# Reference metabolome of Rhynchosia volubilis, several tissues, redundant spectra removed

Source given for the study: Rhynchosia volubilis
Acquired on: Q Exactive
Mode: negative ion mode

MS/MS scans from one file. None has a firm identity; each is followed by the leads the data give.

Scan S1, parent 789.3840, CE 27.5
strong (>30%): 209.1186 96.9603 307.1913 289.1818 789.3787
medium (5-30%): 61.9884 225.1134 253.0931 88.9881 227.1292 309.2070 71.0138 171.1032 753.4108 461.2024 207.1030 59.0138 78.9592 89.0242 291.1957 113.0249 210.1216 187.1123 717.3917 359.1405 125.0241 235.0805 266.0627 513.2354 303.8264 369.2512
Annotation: Low-mass fragments fit 171.1032 C9H15O3-, 113.0249 C5H5O3-, 89.0242 C3H5O3-, 71.0138 C3H3O2-, 59.0138 C2H3O2-.

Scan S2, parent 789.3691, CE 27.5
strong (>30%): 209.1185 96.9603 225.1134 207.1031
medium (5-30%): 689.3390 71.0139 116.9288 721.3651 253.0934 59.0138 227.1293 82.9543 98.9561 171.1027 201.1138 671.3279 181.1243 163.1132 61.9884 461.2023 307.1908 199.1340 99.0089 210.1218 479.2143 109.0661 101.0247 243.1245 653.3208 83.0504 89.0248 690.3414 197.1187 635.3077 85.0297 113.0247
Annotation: Low-mass fragments fit 171.1027 C9H15O3-, 163.1132 C11H15O-, 113.0247 C5H5O3-, 109.0661 C7H9O-, 101.0247 C4H5O3-, 99.0089 C4H3O3-, 89.0248 C3H5O3-, 85.0297 C4H5O2-, 83.0504 C5H7O-, 71.0139 C3H3O2-, 59.0138 C2H3O2-.

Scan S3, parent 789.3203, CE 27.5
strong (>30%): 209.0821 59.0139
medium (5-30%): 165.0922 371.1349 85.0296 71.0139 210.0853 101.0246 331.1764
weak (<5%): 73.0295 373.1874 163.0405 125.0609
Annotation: Ion formula probably C36H53O19-.
Annotated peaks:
  373.1874 = C18H29O8-
  371.1349 = C17H23O9-
  331.1764 = C16H27O7-
  209.0821 = C11H13O4-
  165.0922 = C10H13O2-
  163.0405 = C9H7O3-
  125.0609 = C7H9O2-
  101.0246 = C4H5O3-
  85.0296 = C4H5O2-
  73.0295 = C3H5O2-
  71.0139 = C3H3O2-
  59.0139 = C2H3O2-

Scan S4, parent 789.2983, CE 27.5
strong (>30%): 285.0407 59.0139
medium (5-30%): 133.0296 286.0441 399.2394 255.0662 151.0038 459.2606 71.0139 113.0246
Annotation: Low-mass fragments fit 113.0246 C5H5O3-, 71.0139 C3H3O2-, 59.0139 C2H3O2-.

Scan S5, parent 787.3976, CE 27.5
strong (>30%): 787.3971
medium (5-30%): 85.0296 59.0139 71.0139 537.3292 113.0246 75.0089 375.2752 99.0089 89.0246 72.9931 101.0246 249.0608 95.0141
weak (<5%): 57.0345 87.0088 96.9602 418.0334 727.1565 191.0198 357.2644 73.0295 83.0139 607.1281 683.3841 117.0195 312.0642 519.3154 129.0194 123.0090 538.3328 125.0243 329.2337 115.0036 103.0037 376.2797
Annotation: Low-mass fragments fit 129.0194 C5H5O4-, 125.0243 C6H5O3-, 117.0195 C4H5O4-, 115.0036 C4H3O4-, 113.0246 C5H5O3-, 103.0037 C3H3O4-, 101.0246 C4H5O3-, 99.0089 C4H3O3-, 95.0141 C5H3O2-, 89.0246 C3H5O3-, 87.0088 C3H3O3-, 85.0296 C4H5O2-, 83.0139 C4H3O2-, 75.0089 C2H3O3-, 73.0295 C3H5O2-, 72.9931 C2HO3-, 71.0139 C3H3O2-, 59.0139 C2H3O2-, 57.0345 C3H5O-. Often a marker: 113.0246 (hexuronic acid or hexose fragment), 89.0246 (lactate); isomers are possible.

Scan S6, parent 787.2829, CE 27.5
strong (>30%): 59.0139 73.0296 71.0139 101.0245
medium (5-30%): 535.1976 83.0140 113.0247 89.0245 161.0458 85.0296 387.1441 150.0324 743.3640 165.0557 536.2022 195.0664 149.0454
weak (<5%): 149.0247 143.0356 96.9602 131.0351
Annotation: Low-mass fragments fit 161.0458 C6H9O5-, 113.0247 C5H5O3-, 101.0245 C4H5O3-, 89.0245 C3H5O3-, 85.0296 C4H5O2-, 83.0140 C4H3O2-, 73.0296 C3H5O2-, 71.0139 C3H3O2-, 59.0139 C2H3O2-.

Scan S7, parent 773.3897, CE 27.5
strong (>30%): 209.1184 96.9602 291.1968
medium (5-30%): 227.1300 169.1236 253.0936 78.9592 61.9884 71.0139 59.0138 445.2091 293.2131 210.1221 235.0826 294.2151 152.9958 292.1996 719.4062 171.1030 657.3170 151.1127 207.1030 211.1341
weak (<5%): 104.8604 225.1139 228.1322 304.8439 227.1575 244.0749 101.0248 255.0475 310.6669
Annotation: Low-mass fragments fit 171.1030 C9H15O3-, 169.1236 C10H17O2-, 151.1127 C10H15O-, 71.0139 C3H3O2-, 59.0138 C2H3O2-.

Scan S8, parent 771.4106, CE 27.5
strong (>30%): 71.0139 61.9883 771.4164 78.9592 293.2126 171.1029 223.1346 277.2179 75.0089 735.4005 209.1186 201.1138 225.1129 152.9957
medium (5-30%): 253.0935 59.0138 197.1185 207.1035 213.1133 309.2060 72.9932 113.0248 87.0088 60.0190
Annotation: Low-mass fragments fit 171.1029 C9H15O3-, 113.0248 C5H5O3-, 87.0088 C3H3O3-, 75.0089 C2H3O3-, 72.9932 C2HO3-, 71.0139 C3H3O2-, 59.0138 C2H3O2-. Often a marker: 113.0248 (hexuronic acid or hexose fragment); isomers are possible.
